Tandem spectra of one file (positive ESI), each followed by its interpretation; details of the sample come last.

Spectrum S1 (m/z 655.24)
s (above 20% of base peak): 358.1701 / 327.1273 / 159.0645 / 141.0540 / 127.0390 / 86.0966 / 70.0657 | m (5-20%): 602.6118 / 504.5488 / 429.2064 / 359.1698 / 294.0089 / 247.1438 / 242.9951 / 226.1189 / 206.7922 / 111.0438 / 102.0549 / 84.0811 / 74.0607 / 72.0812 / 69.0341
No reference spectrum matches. No confident formula. Low-mass fragments fit 102.0549 C4H8NO2+, 86.0966 C5H12N+, 84.0811 C5H10N+, 74.0607 C3H8NO+, 72.0812 C4H10N+, 70.0657 C4H8N+, 69.0341 C4H5O+. Commonly read as 86.0966 (leucine or isoleucine immonium), 70.0657 (proline immonium), though other structures fit. It comes off at 8.5 min.

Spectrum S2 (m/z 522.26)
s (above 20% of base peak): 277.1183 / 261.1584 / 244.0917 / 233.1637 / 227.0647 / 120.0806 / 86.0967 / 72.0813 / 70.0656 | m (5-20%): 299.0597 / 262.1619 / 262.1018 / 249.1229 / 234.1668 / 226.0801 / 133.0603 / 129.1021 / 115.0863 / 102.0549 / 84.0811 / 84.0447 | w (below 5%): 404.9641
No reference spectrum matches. No confident formula. Low-mass fragments fit 120.0806 C8H10N+, 115.0863 C5H11N2O+, 102.0549 C4H8NO2+, 86.0967 C5H12N+, 84.0811 C5H10N+, 84.0447 C4H6NO+, 72.0813 C4H10N+, 70.0656 C4H8N+. Commonly read as 120.0806 (phenylalanine immonium), 86.0967 (leucine or isoleucine immonium), 84.0447 (glutamate or glutamine fragment), though other structures fit. It comes off at 8.6 min.

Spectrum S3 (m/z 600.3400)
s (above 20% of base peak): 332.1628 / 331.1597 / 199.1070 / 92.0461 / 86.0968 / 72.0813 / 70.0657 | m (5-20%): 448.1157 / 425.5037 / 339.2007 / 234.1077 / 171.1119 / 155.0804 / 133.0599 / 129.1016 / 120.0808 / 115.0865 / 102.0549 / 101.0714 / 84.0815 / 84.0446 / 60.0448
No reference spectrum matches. No confident formula. Low-mass fragments fit 120.0808 C8H10N+, 115.0865 C5H11N2O+, 102.0549 C4H8NO2+, 101.0714 C4H9N2O+, 86.0968 C5H12N+, 84.0815 C5H10N+, 84.0446 C4H6NO+, 72.0813 C4H10N+, 70.0657 C4H8N+, 60.0448 C2H6NO+. Commonly read as 86.0968 (leucine or isoleucine immonium), 70.0657 (proline immonium), though other structures fit. It comes off at 8.6 min.

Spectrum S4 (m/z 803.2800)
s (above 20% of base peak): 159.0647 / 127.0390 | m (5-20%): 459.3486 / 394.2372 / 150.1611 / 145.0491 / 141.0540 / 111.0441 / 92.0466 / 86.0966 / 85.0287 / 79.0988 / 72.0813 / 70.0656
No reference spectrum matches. No confident formula. Low-mass fragments fit 86.0966 C5H12N+, 85.0287 C4H5O2+, 72.0813 C4H10N+, 70.0656 C4H8N+. It comes off at 8.6 min.

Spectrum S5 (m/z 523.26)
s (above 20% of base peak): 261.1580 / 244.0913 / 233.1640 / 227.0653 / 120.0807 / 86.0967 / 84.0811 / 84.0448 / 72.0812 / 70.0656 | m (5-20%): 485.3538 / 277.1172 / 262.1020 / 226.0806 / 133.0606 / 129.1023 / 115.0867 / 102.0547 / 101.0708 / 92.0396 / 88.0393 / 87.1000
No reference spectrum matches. No confident formula. Low-mass fragments fit 120.0807 C8H10N+, 115.0867 C5H11N2O+, 102.0547 C4H8NO2+, 101.0708 C4H9N2O+, 88.0393 C3H6NO2+, 86.0967 C5H12N+, 84.0811 C5H10N+, 84.0448 C4H6NO+, 72.0812 C4H10N+, 70.0656 C4H8N+. Commonly read as 120.0807 (phenylalanine immonium), 86.0967 (leucine or isoleucine immonium), 84.0811 (lysine or pipecolate immonium), though other structures fit. It comes off at 8.6 min.

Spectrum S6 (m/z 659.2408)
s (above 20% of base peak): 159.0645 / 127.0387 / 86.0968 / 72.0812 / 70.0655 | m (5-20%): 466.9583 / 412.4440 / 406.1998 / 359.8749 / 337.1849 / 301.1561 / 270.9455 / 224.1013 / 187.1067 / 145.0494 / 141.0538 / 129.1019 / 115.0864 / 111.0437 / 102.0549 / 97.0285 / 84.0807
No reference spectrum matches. No confident formula. Low-mass fragments fit 115.0864 C5H11N2O+, 102.0549 C4H8NO2+, 97.0285 C5H5O2+, 86.0968 C5H12N+, 84.0807 C5H10N+, 72.0812 C4H10N+, 70.0655 C4H8N+. Commonly read as 86.0968 (leucine or isoleucine immonium), 70.0655 (proline immonium), though other structures fit. It comes off at 8.6 min.

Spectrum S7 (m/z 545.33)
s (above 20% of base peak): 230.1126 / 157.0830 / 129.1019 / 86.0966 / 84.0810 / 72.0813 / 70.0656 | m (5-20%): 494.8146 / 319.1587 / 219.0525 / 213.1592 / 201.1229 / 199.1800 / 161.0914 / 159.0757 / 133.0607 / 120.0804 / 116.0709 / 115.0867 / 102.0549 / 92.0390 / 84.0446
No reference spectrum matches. No confident formula. Low-mass fragments fit 120.0804 C8H10N+, 116.0709 C5H10NO2+, 115.0867 C5H11N2O+, 102.0549 C4H8NO2+, 86.0966 C5H12N+, 84.0810 C5H10N+, 84.0446 C4H6NO+, 72.0813 C4H10N+, 70.0656 C4H8N+. Commonly read as 86.0966 (leucine or isoleucine immonium), 84.0810 (lysine or pipecolate immonium), 70.0656 (proline immonium), though other structures fit. It comes off at 8.6 min.

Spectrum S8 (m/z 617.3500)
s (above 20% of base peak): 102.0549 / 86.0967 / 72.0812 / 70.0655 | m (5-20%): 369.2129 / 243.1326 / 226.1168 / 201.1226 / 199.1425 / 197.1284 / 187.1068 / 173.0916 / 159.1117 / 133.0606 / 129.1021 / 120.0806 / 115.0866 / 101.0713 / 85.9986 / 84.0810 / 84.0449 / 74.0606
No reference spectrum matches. No confident formula. Low-mass fragments fit 120.0806 C8H10N+, 115.0866 C5H11N2O+, 102.0549 C4H8NO2+, 101.0713 C4H9N2O+, 86.0967 C5H12N+, 84.0810 C5H10N+, 84.0449 C4H6NO+, 74.0606 C3H8NO+, 72.0812 C4H10N+, 70.0655 C4H8N+. Commonly read as 86.0967 (leucine or isoleucine immonium), 70.0655 (proline immonium), though other structures fit. It comes off at 8.7 min.

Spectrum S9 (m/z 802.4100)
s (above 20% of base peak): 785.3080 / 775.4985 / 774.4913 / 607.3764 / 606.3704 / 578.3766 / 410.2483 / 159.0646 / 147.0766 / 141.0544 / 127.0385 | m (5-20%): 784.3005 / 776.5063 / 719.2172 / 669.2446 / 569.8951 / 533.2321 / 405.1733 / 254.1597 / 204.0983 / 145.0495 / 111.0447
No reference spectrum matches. No confident formula. Low-mass fragments fit 147.0766 C5H11N2O3+, 111.0447 C6H7O2+. It comes off at 8.7 min.

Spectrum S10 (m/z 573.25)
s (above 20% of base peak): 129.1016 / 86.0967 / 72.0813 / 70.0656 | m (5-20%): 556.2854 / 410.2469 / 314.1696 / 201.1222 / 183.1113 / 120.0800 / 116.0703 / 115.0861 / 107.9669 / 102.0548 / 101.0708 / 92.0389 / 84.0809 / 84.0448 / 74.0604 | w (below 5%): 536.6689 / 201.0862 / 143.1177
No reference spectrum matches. No confident formula. Low-mass fragments fit 116.0703 C5H10NO2+, 115.0861 C5H11N2O+, 102.0548 C4H8NO2+, 101.0708 C4H9N2O+, 86.0967 C5H12N+, 84.0809 C5H10N+, 84.0448 C4H6NO+, 74.0604 C3H8NO+, 72.0813 C4H10N+, 70.0656 C4H8N+. Commonly read as 86.0967 (leucine or isoleucine immonium), 70.0656 (proline immonium), though other structures fit. It comes off at 8.7 min.

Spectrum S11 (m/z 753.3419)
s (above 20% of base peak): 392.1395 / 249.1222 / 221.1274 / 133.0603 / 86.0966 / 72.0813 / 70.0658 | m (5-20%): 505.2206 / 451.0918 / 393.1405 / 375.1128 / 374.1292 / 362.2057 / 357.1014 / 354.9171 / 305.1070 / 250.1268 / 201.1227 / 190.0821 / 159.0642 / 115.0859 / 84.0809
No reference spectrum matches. No confident formula. Low-mass fragments fit 86.0966 C5H12N+, 84.0809 C5H10N+, 72.0813 C4H10N+, 70.0658 C4H8N+. Commonly read as 86.0966 (leucine or isoleucine immonium), 70.0658 (proline immonium), though other structures fit. It comes off at 8.7 min.

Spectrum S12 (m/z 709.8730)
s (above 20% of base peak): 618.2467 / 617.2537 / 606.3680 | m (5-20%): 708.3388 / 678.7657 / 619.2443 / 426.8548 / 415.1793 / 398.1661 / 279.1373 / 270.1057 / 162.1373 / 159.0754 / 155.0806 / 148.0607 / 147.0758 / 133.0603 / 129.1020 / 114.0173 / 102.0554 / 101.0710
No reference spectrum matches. No confident formula. Low-mass fragments fit 102.0554 C4H8NO2+, 101.0710 C4H9N2O+. It comes off at 8.8 min.

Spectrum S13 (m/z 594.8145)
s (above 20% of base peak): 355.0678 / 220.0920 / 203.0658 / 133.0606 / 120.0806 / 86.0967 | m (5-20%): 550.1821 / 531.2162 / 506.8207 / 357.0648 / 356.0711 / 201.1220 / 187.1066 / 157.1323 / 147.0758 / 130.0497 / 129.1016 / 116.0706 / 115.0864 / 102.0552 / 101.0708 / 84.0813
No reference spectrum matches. No confident formula. Low-mass fragments fit 130.0497 C5H8NO3+, 120.0806 C8H10N+, 116.0706 C5H10NO2+, 115.0864 C5H11N2O+, 102.0552 C4H8NO2+, 101.0708 C4H9N2O+, 86.0967 C5H12N+, 84.0813 C5H10N+. Commonly read as 120.0806 (phenylalanine immonium), 86.0967 (leucine or isoleucine immonium), though other structures fit. It comes off at 8.8 min.

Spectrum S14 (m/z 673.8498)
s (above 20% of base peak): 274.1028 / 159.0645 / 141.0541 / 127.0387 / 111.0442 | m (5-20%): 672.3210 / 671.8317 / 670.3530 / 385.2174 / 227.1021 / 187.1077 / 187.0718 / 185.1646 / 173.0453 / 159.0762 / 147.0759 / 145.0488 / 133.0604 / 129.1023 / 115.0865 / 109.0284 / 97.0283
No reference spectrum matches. No confident formula. Low-mass fragments fit 159.0762 C6H11N2O3+, 115.0865 C5H11N2O+, 111.0442 C6H7O2+. It comes off at 8.8 min.

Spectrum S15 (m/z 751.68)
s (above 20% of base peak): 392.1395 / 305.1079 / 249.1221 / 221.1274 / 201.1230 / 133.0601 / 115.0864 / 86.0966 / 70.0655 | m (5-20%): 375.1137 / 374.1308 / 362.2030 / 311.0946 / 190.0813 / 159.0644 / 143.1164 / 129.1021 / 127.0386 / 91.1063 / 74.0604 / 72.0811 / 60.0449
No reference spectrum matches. No confident formula. Low-mass fragments fit 115.0864 C5H11N2O+, 86.0966 C5H12N+, 74.0604 C3H8NO+, 72.0811 C4H10N+, 70.0655 C4H8N+, 60.0449 C2H6NO+. Commonly read as 86.0966 (leucine or isoleucine immonium), 70.0655 (proline immonium), though other structures fit. It comes off at 8.8 min.

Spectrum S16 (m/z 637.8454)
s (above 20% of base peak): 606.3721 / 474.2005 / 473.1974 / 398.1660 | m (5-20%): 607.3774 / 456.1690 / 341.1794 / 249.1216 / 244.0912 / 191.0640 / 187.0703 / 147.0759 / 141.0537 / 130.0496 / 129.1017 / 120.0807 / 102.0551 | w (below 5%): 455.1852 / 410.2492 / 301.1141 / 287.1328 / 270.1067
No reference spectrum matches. No confident formula. Low-mass fragments fit 130.0496 C5H8NO3+, 120.0807 C8H10N+, 102.0551 C4H8NO2+. It comes off at 8.8 min.

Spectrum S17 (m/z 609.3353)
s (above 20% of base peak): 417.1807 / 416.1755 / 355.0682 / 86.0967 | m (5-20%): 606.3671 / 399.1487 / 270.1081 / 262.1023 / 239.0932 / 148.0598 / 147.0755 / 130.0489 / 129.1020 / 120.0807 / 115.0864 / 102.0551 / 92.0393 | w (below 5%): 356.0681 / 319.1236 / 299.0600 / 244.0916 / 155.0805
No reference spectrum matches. No confident formula. Low-mass fragments fit 120.0807 C8H10N+, 115.0864 C5H11N2O+, 102.0551 C4H8NO2+, 86.0967 C5H12N+. Commonly read as 86.0967 (leucine or isoleucine immonium), though other structures fit. It comes off at 8.8 min.

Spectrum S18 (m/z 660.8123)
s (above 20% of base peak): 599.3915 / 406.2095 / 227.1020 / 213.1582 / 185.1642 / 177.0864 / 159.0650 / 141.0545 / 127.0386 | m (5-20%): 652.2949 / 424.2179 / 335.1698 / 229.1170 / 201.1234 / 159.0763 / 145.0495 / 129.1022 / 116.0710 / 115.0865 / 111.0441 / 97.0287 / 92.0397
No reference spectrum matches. No confident formula. Low-mass fragments fit 159.0763 C6H11N2O3+, 116.0710 C5H10NO2+, 115.0865 C5H11N2O+, 97.0287 C5H5O2+. It comes off at 8.9 min.

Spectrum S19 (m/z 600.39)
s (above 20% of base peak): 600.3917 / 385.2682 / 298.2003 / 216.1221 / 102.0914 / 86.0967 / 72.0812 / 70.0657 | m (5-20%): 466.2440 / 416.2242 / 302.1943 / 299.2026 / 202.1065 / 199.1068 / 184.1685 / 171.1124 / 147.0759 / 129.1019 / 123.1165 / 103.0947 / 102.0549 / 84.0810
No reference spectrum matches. No confident formula. Low-mass fragments fit 123.1165 C9H15+, 102.0549 C4H8NO2+, 86.0967 C5H12N+, 84.0810 C5H10N+, 72.0812 C4H10N+, 70.0657 C4H8N+. Commonly read as 86.0967 (leucine or isoleucine immonium), 70.0657 (proline immonium), though other structures fit. It comes off at 8.9 min.

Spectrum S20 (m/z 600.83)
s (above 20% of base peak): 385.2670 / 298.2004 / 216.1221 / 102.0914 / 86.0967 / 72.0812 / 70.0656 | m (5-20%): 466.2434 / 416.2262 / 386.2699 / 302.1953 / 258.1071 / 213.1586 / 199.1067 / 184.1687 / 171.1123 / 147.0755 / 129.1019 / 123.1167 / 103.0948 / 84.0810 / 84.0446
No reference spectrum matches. No confident formula. Low-mass fragments fit 123.1167 C9H15+, 86.0967 C5H12N+, 84.0810 C5H10N+, 84.0446 C4H6NO+, 72.0812 C4H10N+, 70.0656 C4H8N+. Commonly read as 86.0967 (leucine or isoleucine immonium), 70.0656 (proline immonium), though other structures fit. It comes off at 8.9 min.

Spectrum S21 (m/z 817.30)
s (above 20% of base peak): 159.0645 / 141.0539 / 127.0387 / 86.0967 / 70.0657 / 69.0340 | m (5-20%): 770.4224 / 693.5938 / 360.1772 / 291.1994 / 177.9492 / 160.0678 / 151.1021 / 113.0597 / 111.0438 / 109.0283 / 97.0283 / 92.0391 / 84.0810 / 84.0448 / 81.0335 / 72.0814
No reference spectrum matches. No confident formula. Low-mass fragments fit 86.0967 C5H12N+, 84.0810 C5H10N+, 84.0448 C4H6NO+, 81.0335 C5H5O+, 72.0814 C4H10N+, 70.0657 C4H8N+, 69.0340 C4H5O+. Commonly read as 86.0967 (leucine or isoleucine immonium), 70.0657 (proline immonium), though other structures fit. It comes off at 8.9 min.

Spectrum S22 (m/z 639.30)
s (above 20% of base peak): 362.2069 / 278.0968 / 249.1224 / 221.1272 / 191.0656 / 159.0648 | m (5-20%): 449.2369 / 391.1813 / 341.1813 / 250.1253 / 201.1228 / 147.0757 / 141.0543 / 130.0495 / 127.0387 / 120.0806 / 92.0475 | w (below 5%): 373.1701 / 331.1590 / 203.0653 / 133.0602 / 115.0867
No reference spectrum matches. No confident formula. Low-mass fragments fit 130.0495 C5H8NO3+, 120.0806 C8H10N+. It comes off at 8.9 min.

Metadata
Species: Nostoc punctiforme
Instrument: Q Exactive
Preparation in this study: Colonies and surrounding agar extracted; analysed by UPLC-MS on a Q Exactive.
Run details: genotype: wild type; strain: ATCC 29133 (PCC 73102); extract: agar surrounding colonies
Title: Nostoc punctiforme ATCC 29133
Accession: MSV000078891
